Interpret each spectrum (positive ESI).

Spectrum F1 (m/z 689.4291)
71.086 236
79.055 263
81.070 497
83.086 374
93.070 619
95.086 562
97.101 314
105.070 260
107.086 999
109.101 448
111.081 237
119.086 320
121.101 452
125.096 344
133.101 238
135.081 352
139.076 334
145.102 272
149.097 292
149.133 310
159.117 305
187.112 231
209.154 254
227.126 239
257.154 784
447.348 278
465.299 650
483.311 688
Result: Tentative composition C39H61O10+. It comes off at 728 s.
Peaks: 71.086 C5H11+; 79.055 C6H7+; 81.070 C6H9+; 83.086 C6H11+; 93.070 C7H9+; 95.086 C7H11+; 97.101 C7H13+; 105.070 C8H9+; 107.086 C8H11+; 109.101 C8H13+; 111.081 C7H11O+; 119.086 C9H11+; 121.101 C9H13+; 125.096 C8H13O+; 133.101 C10H13+; 135.081 C9H11O+; 139.076 C8H11O2+; 145.102 C11H13+; 149.097 C10H13O+; 149.133 C11H17+; 159.117 C12H15+; 187.112 C13H15O+; 209.154 C13H21O2+; 257.154 C17H21O2+; 447.348 C28H47O4+; 465.299 C30H41O4+; 483.311 C30H43O5+

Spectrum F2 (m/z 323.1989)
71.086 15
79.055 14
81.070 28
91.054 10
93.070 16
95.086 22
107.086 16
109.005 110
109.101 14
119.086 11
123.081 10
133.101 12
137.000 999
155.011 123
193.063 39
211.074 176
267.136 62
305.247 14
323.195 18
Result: [M+H]+ of C15H31O5P, probably butyl 3-dibutoxyphosphorylpropanoate, CCCCOC(=O)CCP(=O)(OCCCC)OCCCC. Likely class: Organic phosphonic acids and derivatives. It comes off at 728 s.
Chance of each structure for C15H31O5P [M+H]+: 72% butyl 3-dibutoxyphosphorylpropanoate, CCCCOC(=O)CCP(=O)(OCCCC)OCCCC; 28% something else
Peaks: 109.005 C2H6O3P+; 137.000 C3H6O4P+; 155.011 C3H8O5P+; 211.074 C7H16O5P+; 267.136 C11H24O5P+; 323.195 C15H32O5P+ precursor

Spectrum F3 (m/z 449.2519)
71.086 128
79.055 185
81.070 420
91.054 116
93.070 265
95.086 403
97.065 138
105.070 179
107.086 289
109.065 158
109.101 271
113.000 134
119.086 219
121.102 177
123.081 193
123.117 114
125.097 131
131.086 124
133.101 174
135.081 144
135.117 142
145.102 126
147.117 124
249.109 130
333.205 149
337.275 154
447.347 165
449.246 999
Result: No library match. Candidate ion formulas, none certain: C23H38NaO7+ (score 0.15, explains 95%). By mass alone: 147.117 C11H15+, 145.102 C11H13+, 135.117 C10H15+, 135.081 C9H11O+, 133.101 C10H13+, 131.086 C10H11+, 125.097 C8H13O+, 123.117 C9H15+, 123.081 C8H11O+, 121.102 C9H13+, 119.086 C9H11+, 109.101 C8H13+, 109.065 C7H9O+, 107.086 C8H11+, 105.070 C8H9+, 97.065 C6H9O+, 95.086 C7H11+, 93.070 C7H9+, 91.054 C7H7+, 81.070 C6H9+, 79.055 C6H7+, 71.086 C5H11+. Often a marker: 91.054 (benzyl or tropylium); isomers are possible. It comes off at 729 s.

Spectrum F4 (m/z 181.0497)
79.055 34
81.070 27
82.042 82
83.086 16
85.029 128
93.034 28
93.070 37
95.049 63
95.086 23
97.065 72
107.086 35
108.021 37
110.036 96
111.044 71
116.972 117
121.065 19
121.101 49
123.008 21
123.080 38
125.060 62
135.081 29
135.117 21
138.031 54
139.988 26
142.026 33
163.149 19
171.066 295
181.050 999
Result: The ion is C9H9O4+. Possibly formed in the source. It comes off at 732 s.
Peaks: 79.055 C6H7+; 81.070 C6H9+; 85.029 C4H5O2+; 93.034 C6H5O+; 93.070 C7H9+; 95.049 C6H7O+; 97.065 C6H9O+; 108.021 C6H4O2+•; 110.036 C6H6O2+•; 111.044 C6H7O2+; 125.060 C7H9O2+; 138.031 C7H6O3+•; 142.026 C6H6O4+•; 181.050 C9H9O4+ precursor

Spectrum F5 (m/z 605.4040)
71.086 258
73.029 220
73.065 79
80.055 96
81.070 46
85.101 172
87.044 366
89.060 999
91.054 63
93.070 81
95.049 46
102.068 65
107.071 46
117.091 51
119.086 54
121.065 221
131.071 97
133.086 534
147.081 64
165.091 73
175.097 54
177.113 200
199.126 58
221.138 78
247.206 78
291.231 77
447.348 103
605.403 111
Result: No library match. Candidate ion formulas, none certain: C35H57O8+ (score 0.34, explains 96%). By mass alone: 165.091 C10H13O2+, 133.086 C6H13O3+, 131.071 C6H11O3+, 121.065 C8H9O+, 119.086 C9H11+, 117.091 C6H13O2+, 93.070 C7H9+, 91.054 C7H7+, 89.060 C4H9O2+, 87.044 C4H7O2+, 85.101 C6H13+, 73.065 C4H9O+, 73.029 C3H5O2+, 71.086 C5H11+. Often a marker: 133.086 (polyethylene glycol unit), 89.060 (polyethylene glycol unit); isomers are possible. It comes off at 733 s.

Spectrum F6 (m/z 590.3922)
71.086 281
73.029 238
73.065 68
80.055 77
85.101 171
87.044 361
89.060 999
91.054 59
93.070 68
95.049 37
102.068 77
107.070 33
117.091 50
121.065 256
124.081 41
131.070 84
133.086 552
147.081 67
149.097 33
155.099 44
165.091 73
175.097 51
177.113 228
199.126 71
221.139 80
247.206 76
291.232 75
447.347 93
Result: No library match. Candidate ion formulas, none certain: C30H56NO10+ (score 0.09, explains 93%). By mass alone: 165.091 C10H13O2+, 133.086 C6H13O3+, 131.070 C6H11O3+, 121.065 C8H9O+, 93.070 C7H9+, 91.054 C7H7+, 89.060 C4H9O2+, 87.044 C4H7O2+, 85.101 C6H13+, 73.065 C4H9O+, 73.029 C3H5O2+, 71.086 C5H11+. Often a marker: 133.086 (polyethylene glycol unit), 89.060 (polyethylene glycol unit); isomers are possible. It comes off at 734 s.

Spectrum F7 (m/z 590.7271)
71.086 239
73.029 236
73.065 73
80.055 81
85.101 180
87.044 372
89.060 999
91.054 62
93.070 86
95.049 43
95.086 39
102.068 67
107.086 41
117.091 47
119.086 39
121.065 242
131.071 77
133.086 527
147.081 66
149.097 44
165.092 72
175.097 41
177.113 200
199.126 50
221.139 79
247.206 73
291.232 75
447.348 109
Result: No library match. Formula: undetermined. By mass alone: 165.092 C10H13O2+, 133.086 C6H13O3+, 131.071 C6H11O3+, 121.065 C8H9O+, 93.070 C7H9+, 91.054 C7H7+, 89.060 C4H9O2+, 87.044 C4H7O2+, 85.101 C6H13+, 73.065 C4H9O+, 73.029 C3H5O2+, 71.086 C5H11+. Often a marker: 133.086 (polyethylene glycol unit), 89.060 (polyethylene glycol unit); isomers are possible. It comes off at 734 s.

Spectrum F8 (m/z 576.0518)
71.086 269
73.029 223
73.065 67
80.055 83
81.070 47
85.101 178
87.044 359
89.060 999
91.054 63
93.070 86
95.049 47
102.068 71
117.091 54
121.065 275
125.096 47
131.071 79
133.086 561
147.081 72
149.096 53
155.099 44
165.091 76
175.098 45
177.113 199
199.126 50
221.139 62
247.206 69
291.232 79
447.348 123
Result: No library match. Candidate ion formulas, none certain: C17H24NO17P2+ (score 0.25, explains 85%). By mass alone: 149.096 C10H13O+, 133.086 C6H13O3+, 131.071 C6H11O3+, 121.065 C8H9O+, 117.091 C6H13O2+, 93.070 C7H9+, 91.054 C7H7+, 89.060 C4H9O2+, 87.044 C4H7O2+, 85.101 C6H13+, 73.065 C4H9O+, 73.029 C3H5O2+, 71.086 C5H11+. Often a marker: 133.086 (polyethylene glycol unit), 89.060 (polyethylene glycol unit); isomers are possible. It comes off at 735 s.

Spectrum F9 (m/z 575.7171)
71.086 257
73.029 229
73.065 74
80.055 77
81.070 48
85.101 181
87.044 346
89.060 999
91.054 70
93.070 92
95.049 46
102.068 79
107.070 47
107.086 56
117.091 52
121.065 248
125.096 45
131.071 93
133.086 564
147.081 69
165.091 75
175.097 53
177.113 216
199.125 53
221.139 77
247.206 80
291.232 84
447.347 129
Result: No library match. Formula: undetermined. By mass alone: 133.086 C6H13O3+, 131.071 C6H11O3+, 121.065 C8H9O+, 117.091 C6H13O2+, 107.086 C8H11+, 93.070 C7H9+, 91.054 C7H7+, 89.060 C4H9O2+, 87.044 C4H7O2+, 85.101 C6H13+, 73.065 C4H9O+, 73.029 C3H5O2+, 71.086 C5H11+. Often a marker: 133.086 (polyethylene glycol unit), 89.060 (polyethylene glycol unit); isomers are possible. It comes off at 735 s.

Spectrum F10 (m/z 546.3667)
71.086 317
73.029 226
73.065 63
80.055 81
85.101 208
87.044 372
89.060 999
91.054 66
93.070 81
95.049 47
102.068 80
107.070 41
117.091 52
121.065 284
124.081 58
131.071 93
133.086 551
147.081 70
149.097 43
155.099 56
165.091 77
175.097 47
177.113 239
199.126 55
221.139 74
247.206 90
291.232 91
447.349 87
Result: Ion C28H52NO9+, likely [M+NH4]+ of C28H48O9; structure open. It comes off at 737 s.
Peaks: 71.086 C5H11+; 73.029 C3H5O2+; 73.065 C4H9O+; 85.101 C6H13+; 87.044 C4H7O2+; 89.060 C4H9O2+; 91.054 C7H7+; 93.070 C7H9+; 95.049 C6H7O+; 107.070 C4H11O3+; 117.091 C6H13O2+; 121.065 C8H9O+; 131.071 C6H11O3+; 133.086 C6H13O3+; 147.081 C10H11O+; 149.097 C10H13O+; 165.091 C10H13O2+; 175.097 C8H15O4+; 177.113 C8H17O4+; 221.139 C10H21O5+; 247.206 C17H27O+; 291.232 C19H31O2+

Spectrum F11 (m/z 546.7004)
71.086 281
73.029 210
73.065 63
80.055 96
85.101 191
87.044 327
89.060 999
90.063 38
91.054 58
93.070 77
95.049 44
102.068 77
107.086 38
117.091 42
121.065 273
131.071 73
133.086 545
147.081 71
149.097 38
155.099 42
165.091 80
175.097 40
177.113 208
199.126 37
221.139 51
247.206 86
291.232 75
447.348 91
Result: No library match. Formula: undetermined. By mass alone: 133.086 C6H13O3+, 131.071 C6H11O3+, 121.065 C8H9O+, 93.070 C7H9+, 91.054 C7H7+, 89.060 C4H9O2+, 87.044 C4H7O2+, 85.101 C6H13+, 73.065 C4H9O+, 73.029 C3H5O2+, 71.086 C5H11+. Often a marker: 133.086 (polyethylene glycol unit), 89.060 (polyethylene glycol unit); isomers are possible. It comes off at 737 s.

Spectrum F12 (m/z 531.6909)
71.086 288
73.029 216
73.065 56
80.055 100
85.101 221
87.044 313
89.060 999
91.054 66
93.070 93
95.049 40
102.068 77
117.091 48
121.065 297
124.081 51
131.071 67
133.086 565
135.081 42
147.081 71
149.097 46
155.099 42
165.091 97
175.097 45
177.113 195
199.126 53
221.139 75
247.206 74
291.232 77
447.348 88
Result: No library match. Formula: undetermined. By mass alone: 133.086 C6H13O3+, 131.071 C6H11O3+, 121.065 C8H9O+, 93.070 C7H9+, 91.054 C7H7+, 89.060 C4H9O2+, 87.044 C4H7O2+, 85.101 C6H13+, 73.065 C4H9O+, 73.029 C3H5O2+, 71.086 C5H11+. Often a marker: 133.086 (polyethylene glycol unit), 89.060 (polyethylene glycol unit); isomers are possible. It comes off at 738 s.

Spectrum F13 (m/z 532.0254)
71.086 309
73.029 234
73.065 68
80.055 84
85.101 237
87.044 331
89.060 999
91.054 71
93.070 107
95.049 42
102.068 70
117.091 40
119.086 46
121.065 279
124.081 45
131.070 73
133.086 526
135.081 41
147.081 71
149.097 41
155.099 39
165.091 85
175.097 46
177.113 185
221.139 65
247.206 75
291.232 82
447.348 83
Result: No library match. Candidate ion formulas, none certain: C15H20NO16P2+ (score 0.22, explains 83%). By mass alone: 133.086 C6H13O3+, 131.070 C6H11O3+, 121.065 C8H9O+, 93.070 C7H9+, 91.054 C7H7+, 89.060 C4H9O2+, 87.044 C4H7O2+, 85.101 C6H13+, 73.065 C4H9O+, 73.029 C3H5O2+, 71.086 C5H11+. Often a marker: 133.086 (polyethylene glycol unit), 89.060 (polyethylene glycol unit); isomers are possible. It comes off at 739 s.

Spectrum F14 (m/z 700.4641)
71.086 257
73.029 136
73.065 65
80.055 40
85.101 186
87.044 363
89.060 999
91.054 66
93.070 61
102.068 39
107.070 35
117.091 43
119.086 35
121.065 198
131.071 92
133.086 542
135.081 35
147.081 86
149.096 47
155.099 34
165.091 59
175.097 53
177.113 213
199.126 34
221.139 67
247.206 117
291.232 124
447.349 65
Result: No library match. Candidate ion formulas, none certain: C37H66NO11+ (score 0.70, explains 100%). The first would be C37H62O11 as [M+NH4]+. Under C37H66NO11+: assigned ions: 447.349 C28H47O4+, 291.232 C19H31O2+, 247.206 C17H27O+, 175.097 C8H15O4+, 165.091 C10H13O2+, 149.096 C10H13O+, 147.081 C10H11O+, 131.071 C6H11O3+, 121.065 C8H9O+, 117.091 C6H13O2+, 93.070 C7H9+, 91.054 C7H7+, 87.044 C4H7O2+, 85.101 C6H13+, 73.065 C4H9O+, 73.029 C3H5O2+, 71.086 C5H11+. It comes off at 741 s.

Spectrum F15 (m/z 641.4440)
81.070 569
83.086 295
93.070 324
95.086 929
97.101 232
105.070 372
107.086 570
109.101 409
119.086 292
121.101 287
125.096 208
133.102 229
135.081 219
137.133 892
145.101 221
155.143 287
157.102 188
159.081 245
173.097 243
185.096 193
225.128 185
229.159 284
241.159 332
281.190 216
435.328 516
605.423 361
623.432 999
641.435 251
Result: Tentative composition C39H61O7+. This ion alone may not settle the call. It comes off at 742 s.
Peaks: 81.070 C6H9+; 83.086 C6H11+; 93.070 C7H9+; 95.086 C7H11+; 97.101 C7H13+; 105.070 C8H9+; 107.086 C8H11+; 109.101 C8H13+; 119.086 C9H11+; 121.101 C9H13+; 125.096 C8H13O+; 133.102 C10H13+; 135.081 C9H11O+; 137.133 C10H17+; 145.101 C11H13+; 155.143 C10H19O+; 157.102 C12H13+; 159.081 C11H11O+; 173.097 C12H13O+; 185.096 C13H13O+; 225.128 C16H17O+; 229.159 C16H21O+; 241.159 C17H21O+; 281.190 C20H25O+; 435.328 C30H43O2+; 605.423 C39H57O5+; 623.432 C39H59O6+; 641.435 C39H61O7+ precursor

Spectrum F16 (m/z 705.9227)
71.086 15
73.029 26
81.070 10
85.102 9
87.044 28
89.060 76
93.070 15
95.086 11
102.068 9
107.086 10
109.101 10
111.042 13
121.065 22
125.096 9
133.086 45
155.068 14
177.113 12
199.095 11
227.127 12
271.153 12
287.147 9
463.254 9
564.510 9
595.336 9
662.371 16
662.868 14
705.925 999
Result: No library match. Formula: undetermined. By mass alone: 133.086 C6H13O3+, 125.096 C8H13O+, 121.065 C8H9O+, 109.101 C8H13+, 107.086 C8H11+, 95.086 C7H11+, 93.070 C7H9+, 89.060 C4H9O2+, 87.044 C4H7O2+, 85.102 C6H13+, 81.070 C6H9+, 73.029 C3H5O2+, 71.086 C5H11+. Often a marker: 133.086 (polyethylene glycol unit), 89.060 (polyethylene glycol unit); isomers are possible. It comes off at 745 s.

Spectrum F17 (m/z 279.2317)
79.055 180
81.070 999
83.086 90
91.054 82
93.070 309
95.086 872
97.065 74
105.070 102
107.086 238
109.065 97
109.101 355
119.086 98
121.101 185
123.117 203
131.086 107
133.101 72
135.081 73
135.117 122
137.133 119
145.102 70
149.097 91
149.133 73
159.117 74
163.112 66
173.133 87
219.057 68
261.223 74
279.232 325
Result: Likely the lipid FA 18:3 (C18H30O2, [M+H]+). It comes off at 746 s.
Peaks: 79.055 C6H7+; 81.070 C6H9+; 83.086 C6H11+; 91.054 C7H7+; 93.070 C7H9+; 95.086 C7H11+; 97.065 C6H9O+; 105.070 C8H9+; 107.086 C8H11+; 109.065 C7H9O+; 109.101 C8H13+; 119.086 C9H11+; 121.101 C9H13+; 123.117 C9H15+; 131.086 C10H11+; 133.101 C10H13+; 135.081 C9H11O+; 135.117 C10H15+; 137.133 C10H17+; 145.102 C11H13+; 149.097 C10H13O+; 149.133 C11H17+; 163.112 C11H15O+; 261.223 C18H29O+; 279.232 C18H31O2+ precursor

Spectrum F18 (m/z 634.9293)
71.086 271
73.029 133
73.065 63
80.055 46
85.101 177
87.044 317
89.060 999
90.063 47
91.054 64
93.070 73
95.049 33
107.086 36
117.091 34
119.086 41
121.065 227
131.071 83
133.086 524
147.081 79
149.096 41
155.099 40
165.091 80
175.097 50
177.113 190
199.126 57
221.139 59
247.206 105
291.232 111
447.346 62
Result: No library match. Formula: undetermined. By mass alone: 133.086 C6H13O3+, 131.071 C6H11O3+, 121.065 C8H9O+, 93.070 C7H9+, 91.054 C7H7+, 89.060 C4H9O2+, 87.044 C4H7O2+, 85.101 C6H13+, 73.065 C4H9O+, 73.029 C3H5O2+, 71.086 C5H11+. Often a marker: 133.086 (polyethylene glycol unit), 89.060 (polyethylene glycol unit); isomers are possible. It comes off at 746 s.

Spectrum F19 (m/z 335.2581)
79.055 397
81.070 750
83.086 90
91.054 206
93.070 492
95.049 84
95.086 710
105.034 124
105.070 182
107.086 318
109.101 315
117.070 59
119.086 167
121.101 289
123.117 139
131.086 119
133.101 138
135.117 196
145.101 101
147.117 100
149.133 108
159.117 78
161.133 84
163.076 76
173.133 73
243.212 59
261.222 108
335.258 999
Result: Tentatively the lipid MG 18:3 (C21H36O4, [M+H-H2O]+). It comes off at 747 s.
Peaks: 79.055 C6H7+; 81.070 C6H9+; 83.086 C6H11+; 91.054 C7H7+; 93.070 C7H9+; 95.049 C6H7O+; 95.086 C7H11+; 105.034 C7H5O+; 105.070 C8H9+; 107.086 C8H11+; 109.101 C8H13+; 117.070 C9H9+; 119.086 C9H11+; 121.101 C9H13+; 123.117 C9H15+; 131.086 C10H11+; 133.101 C10H13+; 135.117 C10H15+; 145.101 C11H13+; 147.117 C11H15+; 149.133 C11H17+; 159.117 C12H15+; 161.133 C12H17+; 163.076 C10H11O2+; 173.133 C13H17+; 243.212 C18H27+; 261.222 C18H29O+; 335.258 C21H35O3+ precursor

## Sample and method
Organism: Solanum lycopersicum
Mass spectrometer: Q Exactive
Method: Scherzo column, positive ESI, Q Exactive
Extract: methanol-water (1:1)
Material: Seed
Data set: Tomato Endophyte Positive Mode
Tags: Tomato, Endophyte
MassIVE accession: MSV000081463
